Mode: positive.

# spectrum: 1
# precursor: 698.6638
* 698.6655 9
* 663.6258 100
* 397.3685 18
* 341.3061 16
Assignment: Ion formula probably C43H88NO5+. Retention time: 578 s.
Fragment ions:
  341.3061: C21H41O3+
  397.3685: C25H49O3+
  663.6258: C43H83O4+
  698.6655: precursor

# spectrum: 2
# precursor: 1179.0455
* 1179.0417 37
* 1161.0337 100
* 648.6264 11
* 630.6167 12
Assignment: Ion C72H140NO10+, likely [M+H]+ of C72H139NO10; structure open. Class: Sphingolipids. Retention time: 654 s.
Ranked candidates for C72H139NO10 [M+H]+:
  CCCCCCCCCCCCCC=CC(O)C(COC1OC(CO)C(O)C(O)C1OC(=O)CCCCCCCCCCCCCCCCCCCCCCC)NC(=O)C(O)CCCCCCCCCCCCCCCCCCCCCC 25%
  something else 75%
Fragment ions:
  1161.0337: C72H138NO9+
  1179.0417: precursor

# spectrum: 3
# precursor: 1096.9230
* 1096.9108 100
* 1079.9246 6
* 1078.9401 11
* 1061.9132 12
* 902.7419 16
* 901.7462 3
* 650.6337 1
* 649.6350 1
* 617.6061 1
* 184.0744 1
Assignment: Ion formula probably C65H126NO11+. Another ion of the same compound would help confirm this. Retention time: 601 s.
Fragment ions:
  1061.9132: C65H123NO9+•
  1079.9246: C65H125NO10+•

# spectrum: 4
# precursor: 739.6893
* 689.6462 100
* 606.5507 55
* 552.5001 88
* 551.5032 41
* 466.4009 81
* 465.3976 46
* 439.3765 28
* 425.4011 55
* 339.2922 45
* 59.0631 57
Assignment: Ion formula probably C45H91N2O5+. Another ion of the same compound would help confirm this. Retention time: 581 s.
Fragment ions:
  339.2922: C24H37N+•
  425.4011: C27H53O3+
  439.3765: C27H51O4+
  551.5032: C35H67O4+
  552.5001: C34H66NO4+

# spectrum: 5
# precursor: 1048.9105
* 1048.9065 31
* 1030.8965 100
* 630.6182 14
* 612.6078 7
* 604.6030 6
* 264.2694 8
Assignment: Ion formula probably C64H122NO9+. Class: Sphingolipids. Retention time: 592 s.
Fragment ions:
  264.2694: C18H34N+
  604.6030: C40H78NO2+
  612.6078: C42H78NO+
  630.6182: C42H80NO2+
  1030.8965: C64H120NO8+
  1048.9065: precursor

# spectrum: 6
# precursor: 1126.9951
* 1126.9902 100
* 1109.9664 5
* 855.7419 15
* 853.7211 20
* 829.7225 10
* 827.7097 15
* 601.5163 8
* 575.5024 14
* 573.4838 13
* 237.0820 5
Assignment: Ion formula probably C71H132NO8+. Retention time: 662 s.

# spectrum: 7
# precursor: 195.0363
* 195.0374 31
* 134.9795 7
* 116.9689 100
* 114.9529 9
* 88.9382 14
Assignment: Reads as inorganic or metal-containing ion. Retention time: 583 s.

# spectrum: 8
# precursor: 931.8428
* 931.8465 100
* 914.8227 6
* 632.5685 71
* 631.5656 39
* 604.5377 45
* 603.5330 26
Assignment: Ion formula probably C58H111N2O6+. Another ion of the same compound would help confirm this. Retention time: 649 s.
Fragment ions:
  914.8227: C58H108NO6+
  931.8465: precursor

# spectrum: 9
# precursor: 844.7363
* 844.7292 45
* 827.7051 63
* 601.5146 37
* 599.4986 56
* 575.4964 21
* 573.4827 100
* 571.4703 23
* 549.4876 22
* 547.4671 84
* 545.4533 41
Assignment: Ion formula C53H98NO6+; adduct and structure open. Retention time: 599 s.

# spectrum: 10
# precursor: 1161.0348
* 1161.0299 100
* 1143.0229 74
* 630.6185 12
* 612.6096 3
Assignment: Ion C72H138NO9+, likely [M+H]+ of C72H137NO9; structure open. Retention time: 649 s.
Fragment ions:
  1143.0229: C72H136NO8+
  1161.0299: precursor

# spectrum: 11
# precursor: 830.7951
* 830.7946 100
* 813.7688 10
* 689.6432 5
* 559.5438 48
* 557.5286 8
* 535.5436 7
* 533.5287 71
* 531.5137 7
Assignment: Losses from the precursor: NH3 to 813.7688. No confident formula. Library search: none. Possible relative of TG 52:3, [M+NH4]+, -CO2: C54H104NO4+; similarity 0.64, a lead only. Retention time: 660 s.

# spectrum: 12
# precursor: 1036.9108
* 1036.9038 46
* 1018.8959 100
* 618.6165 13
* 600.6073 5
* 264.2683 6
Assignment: Likely the lipid HexCer 57:2;O3 (C63H121NO9, [M+H]+). Retention time: 603 s.
Fragment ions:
  264.2683: C18H34N+
  600.6073: C41H78NO+
  618.6165: C41H80NO2+
  1018.8959: C63H120NO8+
  1036.9038: precursor

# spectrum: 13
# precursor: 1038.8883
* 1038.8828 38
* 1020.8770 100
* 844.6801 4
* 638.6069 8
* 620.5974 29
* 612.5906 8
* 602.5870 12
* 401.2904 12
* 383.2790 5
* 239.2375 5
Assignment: Ion C62H120NO10+, likely [M+H]+ of C62H119NO10; structure open. Class: Sphingolipids. Retention time: 583 s.
Ranked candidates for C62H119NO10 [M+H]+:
  CCCCCCCCCCCCCC=CC(O)C(COC1OC(CO)C(O)C(O)C1OC(=O)CCCCCCCCCCCCCCC)NC(=O)C(O)CCCCCCCCCCCCCCCCCCCC 8%
  CCCCCCCCCCCC=CC(O)C(COC1OC(CO)C(O)C(O)C1OC(=O)CCCCCCCCCCCCCCC)NC(=O)C(O)CCCCCCCCCCCCCCCCCCCCCC 5%
  something else 87%
Fragment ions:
  239.2375: C16H31O+
  383.2790: C22H39O5+
  401.2904: C22H41O6+
  602.5870: C40H76NO2+
  612.5906: C38H78NO4+
  620.5974: C40H78NO3+
  638.6069: C40H80NO4+
  1020.8770: C62H118NO9+
  1038.8828: precursor

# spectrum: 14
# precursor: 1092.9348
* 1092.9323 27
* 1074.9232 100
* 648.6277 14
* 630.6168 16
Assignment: Ion C66H126NO10+, likely [M+H]+ of C66H125NO10; structure open. Class: Sphingolipids. Retention time: 606 s.
Ranked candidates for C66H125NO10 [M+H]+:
  CCCCCCC=CCCCCCCCCCC(=O)OC1C(OCC(NC(=O)C(O)CCCCCCCCCCCCCCCCCCCCCC)C(O)C=CCCCCCCCCCCCCC)OC(CO)C(O)C1O 15%
  something else 85%
Fragment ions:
  630.6168: C42H80NO2+
  648.6277: C42H82NO3+
  1074.9232: C66H124NO9+
  1092.9323: precursor

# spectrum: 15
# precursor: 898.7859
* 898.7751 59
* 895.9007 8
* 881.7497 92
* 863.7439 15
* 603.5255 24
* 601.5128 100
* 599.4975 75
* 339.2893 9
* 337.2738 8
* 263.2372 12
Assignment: Ion formula C57H104NO6+; adduct and structure open. Retention time: 616 s.

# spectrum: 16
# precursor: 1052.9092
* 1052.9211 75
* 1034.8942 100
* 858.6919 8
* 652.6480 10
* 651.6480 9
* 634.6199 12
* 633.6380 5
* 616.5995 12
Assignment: Ion C63H122NO10+, likely [M+H]+ of C63H121NO10; structure open. Class: Sphingolipids. Retention time: 597 s.
Ranked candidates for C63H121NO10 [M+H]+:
  CCCCCCCCCCCCC=CC(O)C(COC1OC(CO)C(O)C(O)C1OC(=O)CCCCCCCCCCCCCCC)NC(=O)C(O)CCCCCCCCCCCCCCCCCCCCCC 18%
  CCCCCCCCCCCCCC=CC(O)C(COC1OC(CO)C(O)C(O)C1OC(=O)CCCCCCCCCCCCCCC)NC(=O)C(O)CCCCCCCCCCCCCCCCCCCCC (in silico) 8%
  something else 74%
Fragment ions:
  616.5995: C41H78NO2+
  652.6480: C46H84O+•
  1034.8942: C63H120NO9+

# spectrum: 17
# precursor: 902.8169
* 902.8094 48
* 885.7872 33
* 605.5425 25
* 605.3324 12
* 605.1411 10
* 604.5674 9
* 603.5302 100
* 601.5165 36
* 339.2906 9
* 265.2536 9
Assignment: Ion formula C57H108NO6+; adduct and structure open. Retention time: 640 s.

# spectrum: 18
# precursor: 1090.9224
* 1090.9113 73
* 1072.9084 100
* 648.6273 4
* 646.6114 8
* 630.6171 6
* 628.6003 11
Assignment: Tentatively CCCCCCC=CCCCCCCCCCC(=O)OC1C(OCC(NC(=O)C(O)CCCCCCCCCCCCCCC=CCCCCCCCC)C(O)C=CCCCCCCCCCCC)OC(CO)C(O)C1O or a related isomer (C66H123NO10, [M+H]+). Class: Sphingolipids. Retention time: 593 s.
Ranked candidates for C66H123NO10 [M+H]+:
  CCCCCCC=CCCCCCCCCCC(=O)OC1C(OCC(NC(=O)C(O)CCCCCCCCCCCCC=CCCCCCCCC)C(O)C=CCCCCCCCCCCCCC)OC(CO)C(O)C1O 30%
  CCCCCCC=CCCCCCCCCCC(=O)OC1C(OCC(NC(=O)C(O)CCCCCCCCCCCCCCC=CCCCCCCCC)C(O)C=CCCCCCCCCCCC)OC(CO)C(O)C1O 5%
  something else 65%
Fragment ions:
  630.6171: C42H80NO2+
  646.6114: C42H80NO3+
  648.6273: C42H82NO3+
  1072.9084: C66H122NO9+
  1090.9113: precursor

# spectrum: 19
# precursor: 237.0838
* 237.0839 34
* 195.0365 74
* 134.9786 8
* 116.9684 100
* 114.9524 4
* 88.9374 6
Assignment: Reads as calcium adduct ion (CaC8H21O3S+). Retention time: 583 s.

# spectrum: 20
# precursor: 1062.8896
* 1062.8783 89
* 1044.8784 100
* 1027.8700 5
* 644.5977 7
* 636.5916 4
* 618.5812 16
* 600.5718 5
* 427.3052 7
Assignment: Ion C64H120NO10+, likely [M+H]+ of C64H119NO10; structure open. Class: Sphingolipids. This scan alone may not settle the call. Retention time: 570 s.
Ranked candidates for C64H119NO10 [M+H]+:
  CCCCCCC=CCCCCCCCCCC(=O)OC1C(OCC(NC(=O)C(O)CCCCCCCCCCC=CCCCCCCCC)C(O)C=CCCCCCCCCCCCCC)OC(CO)C(O)C1O 40%
  CCCCCCC=CCCCCCCCCCC(=O)OC1C(OCC(NC(=O)C(O)CCCCCCCCCCCCC=CCCCCCCCC)C(O)C=CCCCCCCCCCCC)OC(CO)C(O)C1O 11%
  something else 49%
Fragment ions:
  427.3052: C24H43O6+
  600.5718: C40H74NO2+
  618.5812: C40H76NO3+
  636.5916: C40H78NO4+
  644.5977: C42H78NO3+
  1044.8784: C64H118NO9+

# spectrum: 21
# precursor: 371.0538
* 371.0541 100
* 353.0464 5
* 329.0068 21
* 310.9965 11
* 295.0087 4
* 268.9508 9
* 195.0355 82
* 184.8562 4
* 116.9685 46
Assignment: Reads as metal adduct ion. Retention time: 657 s.

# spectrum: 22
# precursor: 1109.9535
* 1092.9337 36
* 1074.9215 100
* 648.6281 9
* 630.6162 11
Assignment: Ion C66H129N2O10+, likely [M+NH4]+ of C66H125NO10; structure open. Retention time: 603 s.
Ranked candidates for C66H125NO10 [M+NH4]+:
  CCCCCCCCC=CCCCCCCCC(=O)OCCCCCCCCCCCCCCCCCCCCCCCCCCCC(=O)NC(COC1OC(CO)C(O)C(O)C1O)C(O)C=CCCCCCCCCC 14%
  CCCCCCC=CCCCCCCCCCC(=O)OC1C(OCC(NC(=O)C(O)CCCCCCCCCCCCCCCCCCCCCC)C(O)C=CCCCCCCCCCCCCC)OC(CO)C(O)C1O 14%
  CCCCCCCCC=CCCCCCCCC(=O)OCCCCCCCCCCCCCCCCCCCCCCCC(=O)NC(COC1OC(CO)C(O)C(O)C1O)C(O)C=CCCCCCCCCCCCCC (in silico) 7%
  CCCCCCCCCCCCCC=CC(O)C(COC1OC(CO)C(O)C(O)C1O)NC(=O)CCCCCCCCCCCC=CCCCCCCCCCCCCCCOC(=O)CCCCCCCCCCCCC 4%
  something else 61%
Fragment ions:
  630.6162: C42H80NO2+
  648.6281: C42H82NO3+
  1074.9215: C66H124NO9+
  1092.9337: C66H126NO10+

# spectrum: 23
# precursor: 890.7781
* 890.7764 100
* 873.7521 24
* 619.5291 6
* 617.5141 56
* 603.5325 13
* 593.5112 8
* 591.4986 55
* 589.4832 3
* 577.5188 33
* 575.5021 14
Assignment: Ion formula probably C55H104NO7+. Retention time: 577 s.
Fragment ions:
  575.5021: C37H67O4+
  577.5188: C37H69O4+
  589.4832: C37H65O5+
  591.4986: C37H67O5+
  593.5112: C37H69O5+
  603.5325: C39H71O4+
  617.5141: C39H69O5+
  619.5291: C39H71O5+
  873.7521: C55H101O7+
  890.7764: precursor

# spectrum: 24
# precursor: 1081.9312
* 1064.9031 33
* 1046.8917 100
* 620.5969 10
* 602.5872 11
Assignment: Ion C64H125N2O10+, likely [M+NH4]+ of C64H121NO10; structure open. Retention time: 590 s.
Ranked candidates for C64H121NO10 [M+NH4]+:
  CCCCCCCCCCCCCC=CC(O)C(COC1OC(CO)C(O)C(O)C1O)NC(=O)CCCCCCCCCC=CCCCCCCCCCCCCCCOC(=O)CCCCCCCCCCCCC 9%
  CCCCCCC=CCCCCCCCCCC(=O)OC1C(OCC(NC(=O)C(O)CCCCCCCCCCCCCCCCCCCC)C(O)C=CCCCCCCCCCCCCC)OC(CO)C(O)C1O 5%
  CCCCCCCCC=CCCCCCCCC(=O)OCCCCCCCCCCCCCCCCCCCCCCCCCC(=O)NC(COC1OC(CO)C(O)C(O)C1O)C(O)C=CCCCCCCCCC 4%
  CCCCCCCCC=CCCCCCCCC(=O)OCCCCCCCCCCCCCCCCCCCCCC(=O)NC(COC1OC(CO)C(O)C(O)C1O)C(O)C=CCCCCCCCCCCCCC (in silico) 4%
  CCCCCCCCC=CCCCCCCCC(=O)OCCCCCCCCCCCCCCCCCCCCCCCC(=O)NC(COC1OC(CO)C(O)C(O)C1O)C(O)C=CCCCCCCCCCCC (in silico) 3%
  something else 75%
Fragment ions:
  602.5872: C40H76NO2+
  620.5969: C40H78NO3+
  1046.8917: C64H120NO9+
  1064.9031: C64H122NO10+

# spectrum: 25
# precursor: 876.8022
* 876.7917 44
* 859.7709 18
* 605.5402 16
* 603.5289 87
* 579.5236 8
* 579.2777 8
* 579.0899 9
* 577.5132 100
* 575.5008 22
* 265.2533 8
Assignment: Ion formula probably C55H106NO6+. The call may need more than this one scan. Retention time: 637 s.

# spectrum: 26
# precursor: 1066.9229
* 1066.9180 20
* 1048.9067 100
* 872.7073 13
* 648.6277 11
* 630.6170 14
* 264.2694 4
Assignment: Tentatively CCCCCCCCCCCC=CC(O)C(COC1OC(CO)C(O)C(O)C1OC(=O)CCCCCCCCCCCCCCC)NC(=O)C(O)CCCCCCCCCCCCCCCCCCCCCCCC or a related isomer (C64H123NO10, [M+H]+). Class: Sphingolipids. Retention time: 603 s.
Fragment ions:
  264.2694: C18H34N+
  630.6170: C42H80NO2+
  648.6277: C42H82NO3+
  1048.9067: C64H122NO9+
  1066.9180: precursor

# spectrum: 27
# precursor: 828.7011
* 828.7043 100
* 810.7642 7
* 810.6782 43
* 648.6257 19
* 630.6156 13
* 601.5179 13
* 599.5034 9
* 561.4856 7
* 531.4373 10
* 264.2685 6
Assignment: Ion formula probably C52H94NO6+. This scan alone may not settle the call. Retention time: 584 s.
Fragment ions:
  264.2685: C18H34N+
  561.4856: C36H65O4+
  599.5034: C39H67O4+
  601.5179: C39H69O4+
  630.6156: C42H80NO2+
  648.6257: C42H82NO3+
  810.6782: C52H90O6+•
  828.7043: precursor

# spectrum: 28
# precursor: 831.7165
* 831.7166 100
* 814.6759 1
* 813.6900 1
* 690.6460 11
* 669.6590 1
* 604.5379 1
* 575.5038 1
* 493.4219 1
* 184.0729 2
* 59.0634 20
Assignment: Ion formula probably C51H95N2O6+. Another ion of the same compound would help confirm this. Retention time: 582 s.

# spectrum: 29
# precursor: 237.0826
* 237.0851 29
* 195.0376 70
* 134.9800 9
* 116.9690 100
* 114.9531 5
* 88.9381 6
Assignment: Reads as calcium adduct ion (CaC8H21O3S+). Retention time: 647 s.

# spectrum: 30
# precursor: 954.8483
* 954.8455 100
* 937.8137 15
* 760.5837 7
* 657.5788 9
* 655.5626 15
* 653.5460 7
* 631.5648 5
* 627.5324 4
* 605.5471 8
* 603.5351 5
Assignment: Ion formula C61H112NO6+; adduct and structure open. Class: Glycerolipids. Retention time: 649 s.
Fragment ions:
  603.5351: C39H71O4+
  605.5471: C39H73O4+
  627.5324: C41H71O4+
  631.5648: C41H75O4+
  655.5626: C43H75O4+
  657.5788: C43H77O4+
  954.8455: precursor

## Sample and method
Source: Mus musculus
Sample metadata: strain: BTBR; treatment: high-fat diet (54% kcal lard); genotype: wild type; material: sciatic nerve; method: QTOF positive mode; time: 36 weeks of age
Data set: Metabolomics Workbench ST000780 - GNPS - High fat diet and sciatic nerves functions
